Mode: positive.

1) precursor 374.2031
- 98.0214	42
- 120.0798	77 <C8H10N+>
- 129.1006	40
- 132.0750	68
- 136.0397	33 <C7H6NO2+>
- 139.0507	46 <C6H7N2O2+>
- 140.0717	40 <C7H10NO2+>
- 146.0610	48 <C9H8NO+>
- 156.0739	33
- 166.0858	32 <C9H12NO2+>
- 167.0468	45
- 169.0610	89 <C7H9N2O3+>
- 181.0621	75 <C8H9N2O3+>
- 187.1041	32
- 198.0877	38 <C8H12N3O3+>
- 198.1078	36 <C5H16N3O5+>
- 209.0557	54
- 212.0927	40 <C10H14NO4+>
- 226.0821	100 <C9H12N3O4+>
- 243.1079	37 <C9H15N4O4+>
- 281.1113	81 <C13H17N2O5+>
- 294.1425	36
-> Ion C15H28N5O6+, likely [M+H]+ of C15H27N5O6; structure open. A better scan would help confirm this. Estimated probability 0.89. Eluted at 41 s.
Candidates for C15H27N5O6 [M+H]+, with the chance of each: Asn-Gln-Leu, CC(C)CC(NC(=O)C(CCC(N)=O)NC(=O)C(N)CC(N)=O)C(=O)O (0.24); Asn-Gln-Ile, CCC(C)C(NC(=O)C(CCC(N)=O)NC(=O)C(N)CC(N)=O)C(=O)O (0.08); something else (0.68)

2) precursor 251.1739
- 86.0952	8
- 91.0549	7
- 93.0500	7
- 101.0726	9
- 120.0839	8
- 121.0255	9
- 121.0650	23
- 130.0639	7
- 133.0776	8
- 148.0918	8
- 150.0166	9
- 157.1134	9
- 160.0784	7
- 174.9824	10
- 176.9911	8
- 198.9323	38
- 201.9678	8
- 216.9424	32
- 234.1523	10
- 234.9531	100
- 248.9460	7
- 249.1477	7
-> Low-mass fragments fit 86.0952 C5H12N+. Eluted at 77 s.

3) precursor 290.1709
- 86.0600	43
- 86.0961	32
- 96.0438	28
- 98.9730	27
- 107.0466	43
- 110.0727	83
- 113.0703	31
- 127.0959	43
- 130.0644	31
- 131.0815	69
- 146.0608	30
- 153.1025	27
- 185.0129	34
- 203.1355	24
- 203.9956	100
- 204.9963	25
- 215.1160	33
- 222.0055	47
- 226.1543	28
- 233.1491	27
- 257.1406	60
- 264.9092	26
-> Best ion formula, uncertain: C12H24N3O5+. This spectrum alone may not be enough to confirm it. Eluted at 47 s.

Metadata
Species: Mus musculus
Acquired on: maXis
Sample metadata: time: day after treatment: d15; treatment stage: Post-treatment; material: feces; treatment: pHMO in drinking water; method: C18 reverse phase, positive ESI LC-MS/MS
Repository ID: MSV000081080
